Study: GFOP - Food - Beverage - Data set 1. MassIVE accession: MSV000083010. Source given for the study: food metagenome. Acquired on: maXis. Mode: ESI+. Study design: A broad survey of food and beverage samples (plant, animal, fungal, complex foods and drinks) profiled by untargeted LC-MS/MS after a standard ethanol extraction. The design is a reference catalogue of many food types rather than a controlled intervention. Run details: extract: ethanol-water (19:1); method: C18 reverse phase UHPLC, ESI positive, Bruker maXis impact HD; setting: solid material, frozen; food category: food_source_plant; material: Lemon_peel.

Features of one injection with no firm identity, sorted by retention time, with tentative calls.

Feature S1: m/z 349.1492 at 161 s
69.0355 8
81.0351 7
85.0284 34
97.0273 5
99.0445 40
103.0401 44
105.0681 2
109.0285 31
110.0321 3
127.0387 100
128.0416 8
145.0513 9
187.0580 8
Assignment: Small ions: 145.0513 C7H5N4+, 109.0285 C6H5O2+, 99.0445 C5H7O2+, 85.0284 C4H5O2+.

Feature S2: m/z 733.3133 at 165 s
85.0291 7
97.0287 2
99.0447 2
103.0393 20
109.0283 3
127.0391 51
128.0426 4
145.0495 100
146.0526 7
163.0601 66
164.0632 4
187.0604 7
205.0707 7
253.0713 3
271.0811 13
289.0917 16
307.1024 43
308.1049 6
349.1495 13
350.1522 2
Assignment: Ion formula probably C30H53O20+.
Annotated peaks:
  85.0291 = C4H5O2+
  103.0393 = C4H7O3+
  127.0391 = C6H7O3+
  145.0495 = C6H9O4+
  163.0601 = C6H11O5+
  187.0604 = C8H11O5+
  205.0707 = C8H13O6+
  271.0811 = C12H15O7+
  289.0917 = C12H17O8+
  307.1024 = C12H19O9+
  349.1495 = C15H25O9+

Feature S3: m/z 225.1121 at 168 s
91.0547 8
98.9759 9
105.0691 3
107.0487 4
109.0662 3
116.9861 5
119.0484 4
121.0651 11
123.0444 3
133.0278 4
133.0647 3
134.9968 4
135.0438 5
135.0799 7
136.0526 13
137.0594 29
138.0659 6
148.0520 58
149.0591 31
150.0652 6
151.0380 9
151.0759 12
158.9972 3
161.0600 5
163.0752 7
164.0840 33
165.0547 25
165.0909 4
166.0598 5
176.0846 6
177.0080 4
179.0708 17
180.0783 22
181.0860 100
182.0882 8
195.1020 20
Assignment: C12H17O4+; most likely C12H16O4 as [M+H]+. No structure assigned.
Annotated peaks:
  91.0547 = C7H7+
  107.0487 = C7H7O+
  121.0651 = C8H9O+
  135.0438 = C8H7O2+ (loss of C4H10O2)
  135.0799 = C9H11O+ (loss of C3H6O3)
  136.0526 = C8H8O2+•
  137.0594 = C8H9O2+ (loss of C4H8O2)
  148.0520 = C9H8O2+•
  149.0591 = C9H9O2+ (loss of C3H8O2)
  151.0759 = C9H11O2+ (loss of C3H6O2)
  161.0600 = C10H9O2+ (loss of C2H8O2)
  163.0752 = C10H11O2+ (loss of C2H6O2)
  164.0840 = C10H12O2+•
  165.0547 = C9H9O3+ (loss of C3H8O)
  165.0909 = C10H13O2+ (loss of C2H4O2)
  179.0708 = C10H11O3+ (loss of C2H6O)
  180.0783 = C10H12O3+•
  181.0860 = C10H13O3+ (loss of C2H4O)
  195.1020 = C11H15O3+ (loss of CH2O)

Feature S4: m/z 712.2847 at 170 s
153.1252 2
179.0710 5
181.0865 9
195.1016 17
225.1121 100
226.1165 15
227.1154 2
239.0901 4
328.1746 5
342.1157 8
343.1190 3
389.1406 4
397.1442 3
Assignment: Tentative formulas, best first: C37H43N3NaO10+ (score 0.11, explains 97%).

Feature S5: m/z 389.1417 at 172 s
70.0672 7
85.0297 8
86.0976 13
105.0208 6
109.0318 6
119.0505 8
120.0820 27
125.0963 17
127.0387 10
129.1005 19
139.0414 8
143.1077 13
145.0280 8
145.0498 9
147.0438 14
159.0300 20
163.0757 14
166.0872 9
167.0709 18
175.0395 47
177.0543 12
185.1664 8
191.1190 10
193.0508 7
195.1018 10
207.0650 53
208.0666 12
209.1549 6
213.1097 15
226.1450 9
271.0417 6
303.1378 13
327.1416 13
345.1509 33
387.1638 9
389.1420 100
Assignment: Neutral losses: CO2 to 345.1509, C6H8O6 to 213.1097. Small ions: 167.0709 C9H11O3+, 145.0498 C6H9O4+, 125.0963 C8H13O+.

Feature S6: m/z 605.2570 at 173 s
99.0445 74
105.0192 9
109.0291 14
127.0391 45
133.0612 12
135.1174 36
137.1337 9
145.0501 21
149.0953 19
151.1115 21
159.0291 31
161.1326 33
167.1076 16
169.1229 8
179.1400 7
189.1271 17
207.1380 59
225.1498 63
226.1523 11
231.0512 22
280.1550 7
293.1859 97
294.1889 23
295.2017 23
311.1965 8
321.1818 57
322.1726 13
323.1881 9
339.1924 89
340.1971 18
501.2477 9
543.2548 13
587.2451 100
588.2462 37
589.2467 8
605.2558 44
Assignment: Neutral losses: H2O to 587.2451. Small ions: 169.1229 C10H17O2+, 161.1326 C12H17+, 159.0291 C6H7O5+, 135.1174 C10H15+, 127.0391 C6H7O3+, 109.0291 C6H5O2+, 99.0445 C5H7O2+.

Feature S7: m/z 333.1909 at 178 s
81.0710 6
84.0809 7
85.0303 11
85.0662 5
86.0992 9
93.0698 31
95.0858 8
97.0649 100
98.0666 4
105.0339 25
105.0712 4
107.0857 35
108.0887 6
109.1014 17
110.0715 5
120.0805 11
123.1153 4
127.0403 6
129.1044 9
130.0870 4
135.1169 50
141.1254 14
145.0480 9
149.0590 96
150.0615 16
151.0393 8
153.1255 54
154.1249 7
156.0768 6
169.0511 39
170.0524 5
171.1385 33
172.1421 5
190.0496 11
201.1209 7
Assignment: Neutral losses: C6H10O5 to 171.1385. Small ions: 171.1385 C10H19O2+, 156.0768 C6H10N3O2+, 135.1169 C10H15+, 120.0805 C8H10N+, 109.1014 C8H13+, 107.0857 C8H11+, 97.0649 C6H9O+, 95.0858 C7H11+, 93.0698 C7H9+, 84.0809 C5H10N+.

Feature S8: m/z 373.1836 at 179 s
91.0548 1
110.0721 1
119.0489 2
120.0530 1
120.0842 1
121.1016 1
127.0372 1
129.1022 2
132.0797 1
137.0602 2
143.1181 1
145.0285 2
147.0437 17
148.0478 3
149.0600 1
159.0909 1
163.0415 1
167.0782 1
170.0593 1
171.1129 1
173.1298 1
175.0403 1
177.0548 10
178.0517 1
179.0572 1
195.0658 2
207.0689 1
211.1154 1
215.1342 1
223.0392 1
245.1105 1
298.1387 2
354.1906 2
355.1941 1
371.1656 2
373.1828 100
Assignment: Small ions: 171.1129 C8H15N2O2+, 137.0602 C8H9O2+, 129.1022 C6H13N2O+.

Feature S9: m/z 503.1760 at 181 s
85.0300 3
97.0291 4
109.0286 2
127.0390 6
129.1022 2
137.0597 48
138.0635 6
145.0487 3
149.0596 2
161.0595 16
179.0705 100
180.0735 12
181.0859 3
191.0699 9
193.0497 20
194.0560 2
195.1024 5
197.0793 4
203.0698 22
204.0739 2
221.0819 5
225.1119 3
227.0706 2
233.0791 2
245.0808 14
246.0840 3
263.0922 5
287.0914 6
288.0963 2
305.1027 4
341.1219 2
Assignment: Ion formula probably C22H31O13+.
Annotated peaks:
  127.0390 = C6H7O3+
  137.0597 = C8H9O2+
  161.0595 = C10H9O2+
  179.0705 = C10H11O3+
  191.0699 = C11H11O3+
  193.0497 = C10H9O4+
  195.1024 = C11H15O3+
  203.0698 = C12H11O3+
  221.0819 = C12H13O4+
  245.0808 = C14H13O4+
  263.0922 = C14H15O5+
  305.1027 = C16H17O6+

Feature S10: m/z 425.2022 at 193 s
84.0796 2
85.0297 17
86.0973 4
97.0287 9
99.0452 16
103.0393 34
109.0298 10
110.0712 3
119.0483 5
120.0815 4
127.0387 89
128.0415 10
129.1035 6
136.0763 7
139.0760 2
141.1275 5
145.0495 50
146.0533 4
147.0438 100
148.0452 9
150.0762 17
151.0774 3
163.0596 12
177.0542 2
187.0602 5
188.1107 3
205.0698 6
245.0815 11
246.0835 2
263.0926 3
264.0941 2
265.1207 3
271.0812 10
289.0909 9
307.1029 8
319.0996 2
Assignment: C18H33O11+; most likely C18H32O11 as [M+H]+. No structure assigned.
Annotated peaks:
  97.0287 = C5H5O2+
  103.0393 = C4H7O3+
  119.0483 = C8H7O+
  127.0387 = C6H7O3+
  141.1275 = C9H17O+
  145.0495 = C6H9O4+
  147.0438 = C9H7O2+
  163.0596 = C6H11O5+
  187.0602 = C8H11O5+
  307.1029 = C12H19O9+

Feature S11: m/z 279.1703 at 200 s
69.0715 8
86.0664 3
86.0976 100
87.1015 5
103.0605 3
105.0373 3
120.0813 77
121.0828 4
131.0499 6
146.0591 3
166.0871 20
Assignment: Ion formula probably C15H23N2O3+. A better scan would help confirm this.

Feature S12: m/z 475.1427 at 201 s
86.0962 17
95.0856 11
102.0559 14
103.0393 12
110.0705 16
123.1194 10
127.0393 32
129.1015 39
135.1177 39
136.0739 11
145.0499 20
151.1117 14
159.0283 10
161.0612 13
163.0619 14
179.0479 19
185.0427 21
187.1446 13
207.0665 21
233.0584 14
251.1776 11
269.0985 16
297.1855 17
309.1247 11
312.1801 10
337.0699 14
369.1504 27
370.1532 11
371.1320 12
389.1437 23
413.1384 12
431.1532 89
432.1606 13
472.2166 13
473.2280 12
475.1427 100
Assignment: Neutral losses: CO2 to 431.1532. Small ions: 151.1117 C10H15O+, 145.0499 C6H9O4+, 127.0393 C6H7O3+, 103.0393 C4H7O3+, 95.0856 C7H11+, 86.0962 C5H12N+.

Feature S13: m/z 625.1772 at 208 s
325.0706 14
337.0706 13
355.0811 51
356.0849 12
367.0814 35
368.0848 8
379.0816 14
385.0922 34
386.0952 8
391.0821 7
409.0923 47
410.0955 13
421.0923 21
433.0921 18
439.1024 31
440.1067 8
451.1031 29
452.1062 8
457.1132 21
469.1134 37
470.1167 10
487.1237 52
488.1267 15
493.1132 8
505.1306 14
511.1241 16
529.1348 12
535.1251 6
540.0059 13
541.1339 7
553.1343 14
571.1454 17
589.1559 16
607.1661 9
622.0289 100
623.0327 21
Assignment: Composition C28H33O16+; not identified further. Much of the strong signal is not assigned to this ion.

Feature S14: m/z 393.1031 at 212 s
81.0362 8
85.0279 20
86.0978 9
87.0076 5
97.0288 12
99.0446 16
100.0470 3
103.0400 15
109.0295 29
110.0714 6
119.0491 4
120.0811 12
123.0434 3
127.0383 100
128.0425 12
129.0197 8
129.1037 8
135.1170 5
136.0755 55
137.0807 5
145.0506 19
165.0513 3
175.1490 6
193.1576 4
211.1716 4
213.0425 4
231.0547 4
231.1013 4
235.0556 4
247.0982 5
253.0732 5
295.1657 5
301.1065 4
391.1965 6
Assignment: Small ions: 136.0755 C8H10NO+, 120.0811 C8H10N+, 110.0714 C5H8N3+, 99.0446 C5H7O2+, 97.0288 C5H5O2+, 87.0076 C3H3O3+, 85.0279 C4H5O2+.

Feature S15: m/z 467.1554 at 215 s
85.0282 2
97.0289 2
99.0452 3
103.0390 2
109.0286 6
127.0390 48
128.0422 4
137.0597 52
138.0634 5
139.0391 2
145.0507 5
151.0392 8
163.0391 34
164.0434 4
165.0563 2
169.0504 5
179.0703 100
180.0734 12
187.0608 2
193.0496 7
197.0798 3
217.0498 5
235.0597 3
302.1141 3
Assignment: C22H27O11+; most likely C22H26O11 as [M+H]+. No structure assigned.
Annotated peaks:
  109.0286 = C6H5O2+
  127.0390 = C6H7O3+
  137.0597 = C8H9O2+
  151.0392 = C8H7O3+
  163.0391 = C9H7O3+
  169.0504 = C8H9O4+
  179.0703 = C10H11O3+
  193.0496 = C10H9O4+
  217.0498 = C12H9O4+
